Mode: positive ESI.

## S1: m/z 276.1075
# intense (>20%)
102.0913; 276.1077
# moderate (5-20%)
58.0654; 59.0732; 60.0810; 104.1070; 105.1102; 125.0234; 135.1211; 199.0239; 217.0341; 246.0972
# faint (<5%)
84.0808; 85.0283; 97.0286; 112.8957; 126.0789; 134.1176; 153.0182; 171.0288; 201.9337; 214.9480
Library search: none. Formula candidates: C11H18NO7+ (73% of fragment height). Assuming C11H18NO7+: peaks explained: 246.0972 C10H16NO6+, 217.0341 C8H9O7+, 199.0239 C8H7O6+, 125.0234 C6H5O3+, 104.1070 C5H14NO+, 102.0913 C5H12NO+, 60.0810 C3H10N+, 58.0654 C3H8N+. Neutral losses: CH2O to 246.0972. RT = 0.3 min

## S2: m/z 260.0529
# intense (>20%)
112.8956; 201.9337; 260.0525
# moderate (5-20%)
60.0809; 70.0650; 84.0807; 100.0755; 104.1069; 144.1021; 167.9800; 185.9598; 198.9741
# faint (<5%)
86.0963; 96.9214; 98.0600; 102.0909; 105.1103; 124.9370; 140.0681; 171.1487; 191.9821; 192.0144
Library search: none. No formula scored well. Small ions: 104.1069 C5H14NO+, 102.0909 C5H12NO+, 100.0755 C5H10NO+, 98.0600 C5H8NO+, 70.0650 C4H8N+, 60.0809 C3H10N+. RT = 0.3 min

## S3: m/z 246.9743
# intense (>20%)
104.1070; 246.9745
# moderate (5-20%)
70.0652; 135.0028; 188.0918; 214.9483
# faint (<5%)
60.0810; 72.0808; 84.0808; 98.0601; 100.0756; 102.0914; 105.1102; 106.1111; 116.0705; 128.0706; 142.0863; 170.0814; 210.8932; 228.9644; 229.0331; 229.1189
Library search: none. No formula scored well. RT = 0.3 min

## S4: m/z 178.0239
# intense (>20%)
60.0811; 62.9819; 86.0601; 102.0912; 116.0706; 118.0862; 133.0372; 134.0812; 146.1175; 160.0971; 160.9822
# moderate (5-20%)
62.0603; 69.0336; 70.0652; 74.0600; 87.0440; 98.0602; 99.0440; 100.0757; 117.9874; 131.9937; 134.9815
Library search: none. No formula scored well. Small ions: 99.0440 C5H7O2+. RT = 0.3 min

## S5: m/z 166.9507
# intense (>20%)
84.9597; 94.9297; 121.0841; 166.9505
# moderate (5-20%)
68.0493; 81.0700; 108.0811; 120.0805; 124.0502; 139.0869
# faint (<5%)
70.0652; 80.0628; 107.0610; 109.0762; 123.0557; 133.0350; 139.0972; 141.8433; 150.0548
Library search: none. No formula scored well. RT = 0.3 min

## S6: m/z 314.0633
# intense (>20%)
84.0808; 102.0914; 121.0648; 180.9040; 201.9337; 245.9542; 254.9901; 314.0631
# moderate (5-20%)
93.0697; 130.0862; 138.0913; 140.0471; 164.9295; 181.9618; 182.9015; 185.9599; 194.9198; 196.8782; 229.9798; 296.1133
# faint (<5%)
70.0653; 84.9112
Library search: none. No formula scored well. Neutral losses: C3H9N to 254.9901. Small ions: 130.0862 C6H12NO2+, 121.0648 C8H9O+, 102.0914 C5H12NO+, 93.0697 C7H9+, 84.0808 C5H10N+. RT = 0.3 min

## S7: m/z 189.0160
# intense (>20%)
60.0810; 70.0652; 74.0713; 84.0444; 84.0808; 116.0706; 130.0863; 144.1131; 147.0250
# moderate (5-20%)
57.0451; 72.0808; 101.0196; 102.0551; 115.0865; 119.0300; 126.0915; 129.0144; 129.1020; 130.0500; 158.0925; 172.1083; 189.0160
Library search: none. No formula scored well. Small ions: 84.0444 C4H6NO+, 57.0451 C2H5N2+. RT = 0.3 min

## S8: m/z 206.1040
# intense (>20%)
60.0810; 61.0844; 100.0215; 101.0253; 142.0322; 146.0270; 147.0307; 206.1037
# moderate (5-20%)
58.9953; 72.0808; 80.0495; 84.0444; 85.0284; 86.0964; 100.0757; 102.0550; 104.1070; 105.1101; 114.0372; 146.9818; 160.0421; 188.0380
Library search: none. No formula scored well. Neutral losses: C3H9N to 147.0307. Small ions: 104.1070 C5H14NO+, 102.0550 C4H8NO2+, 100.0757 C5H10NO+, 86.0964 C5H12N+, 85.0284 C4H5O2+, 84.0444 C4H6NO+, 72.0808 C4H10N+, 60.0810 C3H10N+. RT = 0.4 min

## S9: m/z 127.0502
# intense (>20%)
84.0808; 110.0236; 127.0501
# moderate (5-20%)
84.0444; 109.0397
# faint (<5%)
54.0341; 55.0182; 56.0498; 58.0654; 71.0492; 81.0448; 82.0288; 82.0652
[M+H]+ of C5H6N2O2, probably Thymine, Cc1cnc(O)nc1O. Class: Diazines. Estimated probability 0.72. RT = 0.5 min.
Candidates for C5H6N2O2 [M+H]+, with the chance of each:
- Thymine, Cc1cnc(O)nc1O: 0.72
- 5-methyl-1,2-dihydropyridazine-3,4-dione, Cc1c[nH][nH]c(=O)c1=O: 0.12
- 6-hydroxy-5-methyl-1H-pyrazin-2-one, Cc1ncc(=O)[nH]c1O: 0.04
- other: 0.12
Peak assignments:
- 54.0341 C3H4N+ loss of C2H3NO2
- 56.0498 C3H6N+ loss of C2HNO2
- 82.0288 C4H4NO+ loss of CH3NO
- 84.0444 C4H6NO+ loss of HNCO
- 109.0397 C5H5N2O+ loss of H2O
- 110.0236 C5H4NO2+ loss of NH3
- 127.0501 precursor

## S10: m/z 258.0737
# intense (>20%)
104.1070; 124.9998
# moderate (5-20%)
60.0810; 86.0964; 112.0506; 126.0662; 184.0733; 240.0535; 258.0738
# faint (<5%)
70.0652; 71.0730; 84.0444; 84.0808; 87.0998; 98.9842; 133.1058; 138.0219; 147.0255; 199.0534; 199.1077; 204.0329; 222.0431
[M+K]+ of C9H17NO5; best candidate, uncertain: pantothenic acid, CC(C)(CO)C(O)C(=O)NCCC(=O)O. Another ion of the same compound would help confirm this. Estimated probability 0.68. RT = 0.5 min.
Peak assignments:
- 60.0810 C3H10N+
- 86.0964 C5H12N+
- 104.1070 C5H14NO+
- 124.9998 C4H6KO2+
- 184.0733 C7H15KNO2+ loss of C2H2O3
- 258.0738 precursor

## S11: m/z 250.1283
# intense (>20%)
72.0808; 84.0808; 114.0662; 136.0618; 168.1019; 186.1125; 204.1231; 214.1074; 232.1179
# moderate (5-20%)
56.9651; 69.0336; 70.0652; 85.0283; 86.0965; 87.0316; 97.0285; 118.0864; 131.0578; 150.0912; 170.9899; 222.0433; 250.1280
Ion C10H20NO6+, likely [M+H]+ of C10H19NO6; structure open. Class: Carboxylic acids and derivatives. Estimated probability 0.90. RT = 0.5 min.
Candidates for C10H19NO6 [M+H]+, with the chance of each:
- CC(C)C(NCC(=O)C(O)C(O)CO)C(=O)O: 0.20
- CC(C)C(NCC1(O)OCC(O)C1O)C(=O)O (in silico): 0.06
- other: 0.74
Peak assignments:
- 69.0336 C4H5O+
- 70.0652 C4H8N+
- 72.0808 C4H10N+
- 84.0808 C5H10N+
- 85.0283 C4H5O2+
- 86.0965 C5H12N+
- 97.0285 C5H5O2+
- 118.0864 C5H12NO2+
- 150.0912 C9H12NO+
- 168.1019 C9H14NO2+ loss of CH6O4
- 186.1125 C9H16NO3+ loss of CH2O2 + H2O
- 204.1231 C9H18NO4+ loss of CH2O2
- 214.1074 C10H16NO4+ loss of 2 H2O
- 232.1179 C10H18NO5+ loss of H2O
- 250.1280 precursor

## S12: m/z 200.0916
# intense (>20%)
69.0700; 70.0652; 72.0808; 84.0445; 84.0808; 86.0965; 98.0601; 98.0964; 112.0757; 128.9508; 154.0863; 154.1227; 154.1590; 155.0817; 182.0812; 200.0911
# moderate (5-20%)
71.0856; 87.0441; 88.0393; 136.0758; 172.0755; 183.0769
Ion formula C9H14NO4+; adduct and structure open. Estimated probability 0.92. RT = 0.7 min.
Peak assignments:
- 69.0700 C5H9+
- 70.0652 C4H8N+
- 71.0856 C5H11+
- 72.0808 C4H10N+
- 84.0445 C4H6NO+
- 84.0808 C5H10N+
- 86.0965 C5H12N+
- 87.0441 C4H7O2+
- 88.0393 C3H6NO2+
- 98.0601 C5H8NO+
- 98.0964 C6H12N+
- 112.0757 C6H10NO+ loss of C3H4O3
- 136.0758 C8H10NO+ loss of CH2O2 + H2O
- 154.0863 C8H12NO2+ loss of CH2O2
- 182.0812 C9H12NO3+ loss of H2O
- 200.0911 precursor

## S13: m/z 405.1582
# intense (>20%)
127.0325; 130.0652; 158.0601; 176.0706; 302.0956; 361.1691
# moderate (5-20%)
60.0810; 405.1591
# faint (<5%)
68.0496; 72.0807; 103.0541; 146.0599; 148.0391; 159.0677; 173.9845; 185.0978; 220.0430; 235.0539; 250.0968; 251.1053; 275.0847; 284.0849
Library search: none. Formula candidates: C19H25N4O4S+ (100% of fragment height). Neutral losses: CO2 to 361.1691. Small ions: 130.0652 C9H8N+, 60.0810 C3H10N+. RT = 0.7 min

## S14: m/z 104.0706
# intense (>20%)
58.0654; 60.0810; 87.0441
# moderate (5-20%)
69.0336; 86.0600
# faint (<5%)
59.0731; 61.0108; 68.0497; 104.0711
[M+H]+ of C4H9NO2; best candidate, uncertain: gamma-Aminobutyric acid, NCCCC(=O)O. Estimated probability 0.58. RT = 0.7 min.
Candidates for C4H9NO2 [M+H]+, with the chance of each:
- gamma-Aminobutyric acid, NCCCC(=O)O: 0.58
- 3-Aminobutanoic acid, CC(N)CC(=O)O: 0.04
- other: 0.38
Peak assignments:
- 58.0654 C3H8N+ loss of CH2O2
- 60.0810 C3H10N+ loss of CO2
- 69.0336 C4H5O+ loss of H2O + NH3
- 86.0600 C4H8NO+ loss of H2O
- 87.0441 C4H7O2+ loss of NH3
- 104.0711 precursor

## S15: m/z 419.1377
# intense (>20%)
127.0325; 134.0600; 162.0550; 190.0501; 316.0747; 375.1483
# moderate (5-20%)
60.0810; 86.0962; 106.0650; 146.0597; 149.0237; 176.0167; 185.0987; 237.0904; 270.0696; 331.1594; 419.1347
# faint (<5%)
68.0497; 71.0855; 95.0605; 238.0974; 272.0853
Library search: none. Formula candidates: C19H23N4O5S+ (100% of fragment height). Top candidate: [M+H]+ of C19H22N4O5S. Assuming C19H23N4O5S+: fragment formulas: 375.1483 C18H23N4O3S+, 331.1594 C17H23N4OS+, 316.0747 C15H14N3O3S+, 270.0696 C14H12N3OS+, 190.0501 C10H8NO3+, 185.0987 C10H17OS+, 176.0167 C9H6NOS+, 162.0550 C9H8NO2+, 149.0237 C8H5O3+, 146.0597 C9H8NO+, 134.0600 C8H8NO+, 127.0325 C5H7N2S+, 106.0650 C7H8N+, 95.0605 C5H7N2+, 86.0962 C5H12N+, 71.0855 C5H11+, 60.0810 C3H10N+. Neutral losses: CO2 to 375.1483. RT = 0.9 min

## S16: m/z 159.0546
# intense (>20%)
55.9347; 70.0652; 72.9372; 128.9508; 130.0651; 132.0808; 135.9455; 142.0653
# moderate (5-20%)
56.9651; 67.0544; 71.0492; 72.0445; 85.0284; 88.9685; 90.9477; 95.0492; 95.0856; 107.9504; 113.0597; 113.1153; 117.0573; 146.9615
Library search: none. No formula scored well. Small ions: 95.0492 C6H7O+, 67.0544 C5H7+. RT = 0.9 min

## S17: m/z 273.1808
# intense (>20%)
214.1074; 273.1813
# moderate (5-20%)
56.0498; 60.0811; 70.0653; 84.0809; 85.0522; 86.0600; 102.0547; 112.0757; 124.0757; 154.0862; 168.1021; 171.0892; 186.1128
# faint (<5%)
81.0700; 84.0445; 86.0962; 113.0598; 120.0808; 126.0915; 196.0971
Ion C13H25N2O4+, likely [M+H]+ of C13H24N2O4; structure open. Estimated probability 0.77. RT = 0.9 min.
Peak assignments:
- 56.0498 C3H6N+
- 60.0811 C3H10N+
- 70.0653 C4H8N+
- 84.0445 C4H6NO+
- 84.0809 C5H10N+
- 86.0600 C4H8NO+
- 86.0962 C5H12N+
- 102.0547 C4H8NO2+
- 112.0757 C6H10NO+
- 113.0598 C6H9O2+
- 120.0808 C8H10N+
- 124.0757 C7H10NO+
- 126.0915 C7H12NO+
- 154.0862 C8H12NO2+
- 168.1021 C9H14NO2+
- 186.1128 C9H16NO3+ loss of C4H9NO
- 196.0971 C10H14NO3+ loss of C3H11NO
- 214.1074 C10H16NO4+ loss of C3H9N
- 273.1813 precursor

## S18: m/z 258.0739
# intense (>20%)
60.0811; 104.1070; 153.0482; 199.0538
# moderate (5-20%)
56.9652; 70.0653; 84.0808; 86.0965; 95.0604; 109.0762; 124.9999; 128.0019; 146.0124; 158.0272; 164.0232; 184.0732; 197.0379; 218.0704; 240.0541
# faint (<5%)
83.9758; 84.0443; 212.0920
Ion formula probably C12H13NNaO4+. Another ion of the same compound would help confirm this. Much of the strong signal is not assigned to this ion. RT = 1.0 min

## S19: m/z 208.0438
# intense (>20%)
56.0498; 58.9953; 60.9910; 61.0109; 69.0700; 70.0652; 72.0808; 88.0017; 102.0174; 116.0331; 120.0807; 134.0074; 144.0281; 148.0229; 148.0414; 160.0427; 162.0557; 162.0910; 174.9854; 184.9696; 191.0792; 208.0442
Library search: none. No formula scored well. Neutral losses: C2H4O2 to 148.0229, CH2O2 + H2O to 144.0281. Small ions: 120.0807 C8H10N+, 70.0652 C4H8N+, 56.0498 C3H6N+. RT = 1.1 min

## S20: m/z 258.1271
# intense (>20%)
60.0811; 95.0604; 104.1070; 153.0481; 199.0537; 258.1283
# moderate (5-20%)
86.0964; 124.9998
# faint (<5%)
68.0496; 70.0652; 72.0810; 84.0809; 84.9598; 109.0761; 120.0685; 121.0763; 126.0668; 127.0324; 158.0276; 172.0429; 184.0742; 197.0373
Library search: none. Formula candidates: C11H20N3O2S+ (87% of fragment height). Top candidate: [M+H]+ of C11H19N3O2S. Assuming C11H20N3O2S+: main product ions: 199.0537 C8H11N2O2S+, 153.0481 C7H9N2S+, 127.0324 C5H7N2S+, 121.0763 C7H9N2+, 109.0761 C6H9N2+, 104.1070 C5H14NO+, 95.0604 C5H7N2+, 86.0964 C5H12N+, 70.0652 C4H8N+, 68.0496 C4H6N+, 60.0811 C3H10N+. Neutral losses: C3H9N to 199.0537. RT = 1.2 min

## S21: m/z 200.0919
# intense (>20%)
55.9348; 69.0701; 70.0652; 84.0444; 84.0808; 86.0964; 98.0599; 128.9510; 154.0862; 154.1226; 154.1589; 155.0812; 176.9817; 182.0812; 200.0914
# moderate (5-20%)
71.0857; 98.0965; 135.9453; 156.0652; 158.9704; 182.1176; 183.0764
Ion formula probably C9H14NO4+. This scan alone may not settle the call. Estimated probability 0.88. RT = 1.3 min.
Peak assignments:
- 69.0701 C5H9+
- 70.0652 C4H8N+
- 71.0857 C5H11+
- 84.0444 C4H6NO+
- 84.0808 C5H10N+
- 86.0964 C5H12N+
- 98.0599 C5H8NO+
- 98.0965 C6H12N+
- 154.0862 C8H12NO2+ loss of CH2O2
- 156.0652 C7H10NO3+ loss of C2H4O
- 182.0812 C9H12NO3+ loss of H2O
- 200.0914 precursor

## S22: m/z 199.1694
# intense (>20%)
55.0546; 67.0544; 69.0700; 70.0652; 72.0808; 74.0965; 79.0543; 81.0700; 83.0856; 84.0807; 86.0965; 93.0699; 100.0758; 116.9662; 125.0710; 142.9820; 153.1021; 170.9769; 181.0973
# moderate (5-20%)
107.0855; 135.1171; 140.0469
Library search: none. No formula scored well. Small ions: 83.0856 C6H11+, 81.0700 C6H9+, 69.0700 C5H9+, 67.0544 C5H7+, 55.0546 C4H7+. RT = 1.4 min

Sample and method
Source: Mus musculus
Acquired on: Q Exactive
Sample: material: small intestine tissue; health: healthy; distance from anus: 35 cm; treatment: uninfected control; method: C8 reverse phase, positive mode, Q Exactive ddMS2; setting: jejunum; time: 89 days post infection
Data set: Mice GIMap Small-Intestine Positive
